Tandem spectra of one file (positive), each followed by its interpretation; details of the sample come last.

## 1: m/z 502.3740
229.1798 100 C13H25O3+
127.1118 89 C8H15O+
149.0961 68 C10H13O+
107.0855 64 C8H11+
257.1746 63 C14H25O4+
151.1118 59 C10H15O+
167.1067 50 C10H15O2+
163.0753 49 C10H11O2+
199.1325 44 C11H19O3+
131.0856 43 C10H11+
93.0699 41 C7H9+
123.1170 40 C9H15+
133.1012 39 C10H13+
109.1013 31 C8H13+
95.0856 31 C7H11+
121.1012 30 C9H13+
81.0702 28 C6H9+
85.0649 27 C5H9O+
ID: C27H52NO7+; most likely C27H48O7 as [M+NH4]+. No structure assigned. tR 10.9 min.

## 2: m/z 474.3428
229.1800 100 C13H25O3+
127.1118 97 C8H15O+
257.1749 60 C14H25O4+
123.1169 23 C9H15+
151.1119 19 C10H15O+
133.1013 14 C10H13+
93.0700 11 C7H9+
85.1013 10 C6H13+
195.0993 9
107.0855 8 C8H11+
397.2956 6 C23H41O5+ (loss of C2H7NO2)
95.0856 4 C7H11+
81.0701 4 C6H9+
109.1013 4
379.2850 4
137.1326 4
302.2459 3
105.0700 3
ID: Best ion formula, uncertain: C25H48NO7+. tR 10.9 min.

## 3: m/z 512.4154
89.0598 100 C4H9O2+
133.0860 76 C6H13O3+
327.2016 33 C14H31O8+ (loss of C12H27N)
85.1013 23 C6H13+
285.1853 15
177.1122 15 C8H17O4+
107.0856 14 C8H11+
149.0963 13 C10H13O+
121.1013 11 C9H13+
167.1068 11 C10H15O2+
163.0754 10 C10H11O2+
105.0700 8 C8H9+
131.0857 8 C10H11+
239.1482 7 C10H23O6+
93.0699 7 C7H9+
95.0856 6 C7H11+
249.0120 6
85.0650 6 C5H9O+
ID: C26H58NO8+; most likely C26H54O8 as [M+NH4]+. No structure assigned. Likely class: Organooxygen compounds. A better scan would help confirm this. tR 10.9 min.
Structure candidates for C26H54O8 [M+NH4]+, most likely first: Dodecylheptaglycol, CCCCCCCCCCCCOCCOCCOCCOCCOCCOCCOCCO 0.20; other 0.80

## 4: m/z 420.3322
199.1330 100 C11H19O3+
129.0183 65 C5H5O4+
185.0812 36 C9H13O4+
109.1013 33 C8H13+
157.0134 31
117.0547 26 C5H9O3+
101.0598 23 C5H9O2+
99.0442 22 C5H7O2+
83.0494 21 C5H7O+
135.0805 19 C9H11O+
239.1646 19
111.1169 17 C8H15+
95.0856 17 C7H11+
85.0649 17 C5H9O+
183.1378 17 C11H19O2+
81.0701 14 C6H9+
139.0026 13
327.2535 12 C19H35O4+ (loss of C3H11NO2)
ID: Best ion formula, uncertain: C22H46NO6+. tR 10.9 min.

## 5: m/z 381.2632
229.1801 100 C13H25O3+ (loss of C9H12O2)
89.0598 80
85.1013 28 C6H13+
90.0631 18
364.3143 12
131.1067 11 C7H15O2+
230.2199 10
288.2618 8
86.1046 8
87.0442 7 C4H7O2+
381.2627 6 C22H37O5+ precursor
132.1101 5
229.2168 5 C14H29O2+ (loss of C8H8O3)
83.0857 4 C6H11+
117.0547 4
155.1432 4
137.1325 3
154.1228 3
ID: Best ion formula, uncertain: C22H37O5+. Another ion of the same compound would help confirm this. tR 10.9 min.

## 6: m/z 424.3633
89.0598 100
85.1013 67 C6H13+
133.0860 19
243.2320 15
131.1068 14 C7H15O2+
239.1490 14 C10H23O6+ (loss of C12H27N)
103.0754 13 C5H11O2+
229.2164 13 C14H29O2+ (loss of C8H21NO4)
87.0806 10 C5H11O+
407.3371 10 C22H47O6+ (loss of NH3)
141.1638 8 C10H21+
287.2584 8
221.1175 8
87.0442 8 C4H7O2+
185.1902 8 C12H25O+
83.0857 8 C6H11+
273.2426 7
99.1169 6 C7H15+
ID: Likely Laureth-5, CCCCCCCCCCCCOCCOCCOCCOCCOCCO or a close isomer (C22H46O6, [M+NH4]+). tR 10.9 min.

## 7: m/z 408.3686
89.0598 100
363.3109 42 C20H43O5+ (loss of C2H7N)
85.1013 28 C6H13+
229.2164 26
195.1228 24 C8H19O5+
131.1068 23 C7H15O2+
147.1170 21 C11H15+
287.2585 20
408.3661 13 C22H50NO5+ precursor
129.0699 9
173.1174 8 C9H17O3+
133.0860 8
103.0754 8 C5H11O2+
87.0441 7 C4H7O2+
243.2323 7
155.1067 7 C9H15O2+
109.1014 6 C8H13+
83.0857 6 C6H11+
ID: Best ion formula, uncertain: C22H50NO5+. tR 10.9 min.
Structure candidates for C22H46O5 [M+NH4]+, most likely first: 1-[2-[2-[2-(2-ethoxyethoxy)ethoxy]ethoxy]ethoxy]dodecane, CCCCCCCCCCCCOCCOCCOCCOCCOCC 0.09; 2-[2-[2-(2-tetradecoxyethoxy)ethoxy]ethoxy]ethanol, CCCCCCCCCCCCCCOCCOCCOCCOCCO 0.05; other 0.86

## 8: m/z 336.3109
85.1013 100 C6H13+
103.0754 47 C5H11O2+
243.2320 46 C15H31O2+ (loss of C3H11NO2)
87.0806 30 C5H11O+
151.0966 26 C6H15O4+ (loss of C12H27N)
89.0598 21
319.2846 13 C18H39O4+ (loss of NH3)
141.1638 11 C10H21+ (loss of C8H21NO4)
99.1169 10 C7H15+
185.1901 10
83.0857 8 C6H11+
301.2742 4 C18H37O3+ (loss of H2O + NH3)
133.0861 4
97.1012 3
ID: Tentatively Triethylene Glycol Monododecyl Ether, CCCCCCCCCCCCOCCOCCOCCO or a related isomer (C18H38O4, [M+NH4]+). tR 10.9 min.

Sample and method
Source given for the study: environmental samples
Instrument: Q Exactive
Study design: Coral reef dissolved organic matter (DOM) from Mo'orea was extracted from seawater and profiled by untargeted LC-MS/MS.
Material: seawater DOM (PPL extract)
Setting: coral reef, Mo'orea
Method: Q Exactive LC-MS/MS, PPL extract
Project: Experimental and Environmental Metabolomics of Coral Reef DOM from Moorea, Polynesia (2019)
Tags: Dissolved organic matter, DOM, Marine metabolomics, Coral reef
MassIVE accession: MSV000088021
